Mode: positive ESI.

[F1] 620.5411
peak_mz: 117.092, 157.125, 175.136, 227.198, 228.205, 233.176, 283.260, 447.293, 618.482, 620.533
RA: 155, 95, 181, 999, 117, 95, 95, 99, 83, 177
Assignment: Best ion formula, uncertain: C35H74NO7+. This scan alone may not settle the call. Eluted at 684 s.

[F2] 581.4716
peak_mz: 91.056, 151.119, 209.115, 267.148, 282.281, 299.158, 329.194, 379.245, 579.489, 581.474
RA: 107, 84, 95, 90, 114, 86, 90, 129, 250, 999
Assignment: Best ion formula, uncertain: C33H66NaO6+. Another ion of the same compound would help confirm this. Eluted at 684 s.

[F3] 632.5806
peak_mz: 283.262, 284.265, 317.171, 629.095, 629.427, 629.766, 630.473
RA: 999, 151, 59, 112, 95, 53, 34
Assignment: Best ion formula, uncertain: C37H78NO6+. Eluted at 687 s.
Candidates for C37H74O6 [M+NH4]+, with the chance of each: CCCCCCCCCCCCCCCC(=O)OCCOCCOCCOCCOCCCCCCCCCCCCC 0.49; something else 0.51

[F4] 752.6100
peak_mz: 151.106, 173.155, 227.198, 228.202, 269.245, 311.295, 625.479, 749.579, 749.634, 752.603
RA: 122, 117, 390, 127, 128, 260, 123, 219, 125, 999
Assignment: Fragments with one fitting formula: 151.106 C5H15N2O3+. Eluted at 688 s.

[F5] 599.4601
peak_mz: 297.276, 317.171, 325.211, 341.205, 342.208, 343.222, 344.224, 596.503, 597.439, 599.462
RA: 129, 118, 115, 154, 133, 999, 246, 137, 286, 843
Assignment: Not annotated. Eluted at 689 s.

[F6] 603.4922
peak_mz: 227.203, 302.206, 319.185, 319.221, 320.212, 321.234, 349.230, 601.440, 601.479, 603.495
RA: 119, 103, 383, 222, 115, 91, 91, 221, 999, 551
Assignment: The ion is C36H68NaO5+. This scan alone may not settle the call. Eluted at 690 s.

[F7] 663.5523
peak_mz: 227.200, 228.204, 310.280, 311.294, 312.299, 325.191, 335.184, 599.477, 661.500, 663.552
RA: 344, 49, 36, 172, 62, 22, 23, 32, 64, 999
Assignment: Best ion formula, uncertain: C41H75O6+. Eluted at 691 s.

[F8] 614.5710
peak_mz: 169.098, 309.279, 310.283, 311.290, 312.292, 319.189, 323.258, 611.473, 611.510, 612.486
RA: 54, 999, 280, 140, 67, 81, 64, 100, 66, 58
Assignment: Best ion formula, uncertain: C37H76NO5+. Eluted at 692 s.

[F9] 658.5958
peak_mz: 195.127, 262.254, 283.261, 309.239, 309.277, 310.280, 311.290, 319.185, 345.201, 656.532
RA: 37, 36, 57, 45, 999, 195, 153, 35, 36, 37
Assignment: Best ion formula, uncertain: C39H80NO6+. Eluted at 694 s.
Candidates for C39H76O6 [M+NH4]+, with the chance of each: CCCCCCCCC=CCCCCCCCC(=O)OCCOCCOCCOCCOCCCCCCCCCCCCC (in silico) 0.15; something else 0.85

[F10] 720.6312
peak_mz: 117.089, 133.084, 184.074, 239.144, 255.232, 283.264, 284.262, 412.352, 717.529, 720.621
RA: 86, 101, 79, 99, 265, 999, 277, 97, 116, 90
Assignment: Best ion formula, uncertain: C41H86NO8+. This scan alone may not settle the call. Eluted at 696 s.

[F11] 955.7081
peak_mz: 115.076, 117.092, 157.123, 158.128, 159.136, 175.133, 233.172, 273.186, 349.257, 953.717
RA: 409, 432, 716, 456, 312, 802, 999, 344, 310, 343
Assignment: Fragments with one fitting formula: 158.128 C7H16N3O+, 115.076 C6H11O2+. Eluted at 696 s.

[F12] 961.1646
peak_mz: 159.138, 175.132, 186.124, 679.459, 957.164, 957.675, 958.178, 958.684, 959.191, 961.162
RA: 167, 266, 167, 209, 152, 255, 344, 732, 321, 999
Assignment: Fragments with one fitting formula: 159.138 C9H19O2+. Eluted at 696 s.

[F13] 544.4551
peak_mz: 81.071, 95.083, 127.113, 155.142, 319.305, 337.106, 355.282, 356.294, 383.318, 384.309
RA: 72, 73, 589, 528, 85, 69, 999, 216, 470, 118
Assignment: C31H62NO6+; most likely C31H58O6 as [M+NH4]+. No structure assigned. Another ion of the same compound would help confirm this. Eluted at 697 s.

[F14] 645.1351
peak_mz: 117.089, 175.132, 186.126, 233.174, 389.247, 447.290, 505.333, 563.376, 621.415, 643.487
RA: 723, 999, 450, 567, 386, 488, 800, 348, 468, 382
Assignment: Unassigned. Eluted at 700 s.

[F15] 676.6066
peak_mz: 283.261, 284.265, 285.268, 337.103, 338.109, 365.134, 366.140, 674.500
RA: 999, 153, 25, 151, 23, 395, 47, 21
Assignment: [M+NH4]+ of C39H78O7; probably CCCCCCCCCCCCCCCC(=O)OCCOCCOCCOCCOCCOCCCCCCCCCCCCC or a near isomer. Eluted at 701 s.
Candidates for C39H78O7 [M+NH4]+, with the chance of each: CCCCCCCCCCCCCCCC(=O)OCCOCCOCCOCCOCCOCCCCCCCCCCCCC 0.73; something else 0.27

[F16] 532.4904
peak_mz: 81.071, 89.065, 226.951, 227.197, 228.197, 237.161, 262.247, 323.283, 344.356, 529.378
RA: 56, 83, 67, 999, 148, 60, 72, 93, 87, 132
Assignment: The ion is C31H66NO5+. This scan alone may not settle the call. Much of the strong signal is not assigned to this ion. Eluted at 702 s.

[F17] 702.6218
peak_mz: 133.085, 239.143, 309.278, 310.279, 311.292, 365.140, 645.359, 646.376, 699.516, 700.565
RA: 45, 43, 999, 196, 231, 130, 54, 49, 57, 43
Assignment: Best ion formula, uncertain: C41H84NO7+. Eluted at 704 s.

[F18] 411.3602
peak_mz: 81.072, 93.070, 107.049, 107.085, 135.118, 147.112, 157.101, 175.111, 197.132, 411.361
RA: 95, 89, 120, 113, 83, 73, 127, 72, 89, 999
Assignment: Best ion formula, uncertain: C29H47O+. Eluted at 705 s.

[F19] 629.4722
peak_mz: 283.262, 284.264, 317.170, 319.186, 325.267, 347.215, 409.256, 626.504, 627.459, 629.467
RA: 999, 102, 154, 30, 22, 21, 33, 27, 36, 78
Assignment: Best ion formula, uncertain: C39H65O6+. This scan alone may not settle the call. Eluted at 706 s.

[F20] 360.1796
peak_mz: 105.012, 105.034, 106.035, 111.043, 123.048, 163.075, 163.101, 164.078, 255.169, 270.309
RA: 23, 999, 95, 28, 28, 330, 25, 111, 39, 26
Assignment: [M+NH4]+ of C20H22O5; a weak lead is Di(propylene glycol) dibenzoate, CC(COCC(C)OC(=O)c1ccccc1)OC(=O)c1ccccc1 or something close to it. This scan alone may not settle the call. Eluted at 710 s.
Candidates for C20H22O5 [M+NH4]+, with the chance of each: Di(propylene glycol) dibenzoate, CC(COCC(C)OC(=O)c1ccccc1)OC(=O)c1ccccc1 0.28; 2-(2-benzoyloxypropoxy)propyl benzoate, CC(COC(=O)c1ccccc1)OCC(C)OC(=O)c1ccccc1 0.11; 3-(3-benzoyloxypropoxy)propyl benzoate, O=C(OCCCOCCCOC(=O)c1ccccc1)c1ccccc1 0.08; 2-(1-benzoyloxypropan-2-yloxy)propyl benzoate, CC(COC(=O)c1ccccc1)OC(C)COC(=O)c1ccccc1 0.06; something else 0.47

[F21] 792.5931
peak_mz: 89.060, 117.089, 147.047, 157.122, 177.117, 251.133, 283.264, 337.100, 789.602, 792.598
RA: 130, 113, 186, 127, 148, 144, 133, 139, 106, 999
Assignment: The ion is C44H83NNaO9+. Another ion of the same compound would help confirm this. Eluted at 711 s.

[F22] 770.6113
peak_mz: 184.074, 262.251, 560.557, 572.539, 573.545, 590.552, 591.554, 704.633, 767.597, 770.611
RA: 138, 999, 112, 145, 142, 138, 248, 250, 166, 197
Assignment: C44H84NO9+; most likely C44H83NO9 as [M+H]+. No structure assigned. Class: Sphingolipids. Eluted at 712 s.

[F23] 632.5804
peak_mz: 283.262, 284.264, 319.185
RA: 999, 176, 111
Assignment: [M+NH4]+ of C37H74O6; a weak lead is CCCCCCCCCCCCCCCC(=O)OCCOCCOCCOCCOCCCCCCCCCCCCC or something close to it. Class: Fatty Acyls. Eluted at 719 s.
Candidates for C37H74O6 [M+NH4]+, with the chance of each: CCCCCCCCCCCCCCCC(=O)OCCOCCOCCOCCOCCCCCCCCCCCCC 0.39; something else 0.61

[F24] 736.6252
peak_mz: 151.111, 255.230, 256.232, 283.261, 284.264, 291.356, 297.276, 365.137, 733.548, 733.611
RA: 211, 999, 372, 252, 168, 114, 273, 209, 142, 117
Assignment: No annotation. Eluted at 720 s.

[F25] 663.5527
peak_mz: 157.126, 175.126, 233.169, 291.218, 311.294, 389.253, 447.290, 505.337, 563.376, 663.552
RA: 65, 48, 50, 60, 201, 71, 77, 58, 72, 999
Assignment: Best ion formula, uncertain: C41H75O6+. Eluted at 723 s.

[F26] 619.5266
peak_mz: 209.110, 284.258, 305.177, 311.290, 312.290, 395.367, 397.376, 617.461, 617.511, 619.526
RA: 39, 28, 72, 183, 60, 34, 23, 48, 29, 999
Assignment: Best ion formula, uncertain: C37H72NaO5+. Another ion of the same compound would help confirm this. Eluted at 726 s.

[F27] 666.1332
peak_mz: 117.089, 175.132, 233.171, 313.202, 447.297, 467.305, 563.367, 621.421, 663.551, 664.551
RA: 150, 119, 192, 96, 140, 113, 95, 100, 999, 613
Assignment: Unassigned. Eluted at 726 s.

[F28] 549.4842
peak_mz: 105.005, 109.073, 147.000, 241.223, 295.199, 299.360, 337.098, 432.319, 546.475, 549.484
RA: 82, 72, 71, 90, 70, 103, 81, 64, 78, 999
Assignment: Best ion formula, uncertain: C33H66NaO4+. Another ion of the same compound would help confirm this. Eluted at 726 s.

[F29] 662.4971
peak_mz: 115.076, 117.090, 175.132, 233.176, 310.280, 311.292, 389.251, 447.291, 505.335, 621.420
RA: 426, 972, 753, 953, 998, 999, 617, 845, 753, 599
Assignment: Best ion formula, uncertain: C39H68NO7+. Eluted at 731 s.

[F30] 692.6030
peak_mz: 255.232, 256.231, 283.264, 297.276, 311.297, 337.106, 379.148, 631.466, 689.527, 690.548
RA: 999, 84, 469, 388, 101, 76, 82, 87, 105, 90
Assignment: Ranked ion formulas (unconfirmed): C39H82NO8+ (49% of fragment height). Eluted at 731 s.

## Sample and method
Sample origin: Homo sapiens
Acquired on: maXis
Study design: Swab samples from pediatric cystic fibrosis patients were profiled by LC-MS/MS for metabolomics.
Sample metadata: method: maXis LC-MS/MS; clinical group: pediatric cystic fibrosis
Dataset: Pediatric CF samples
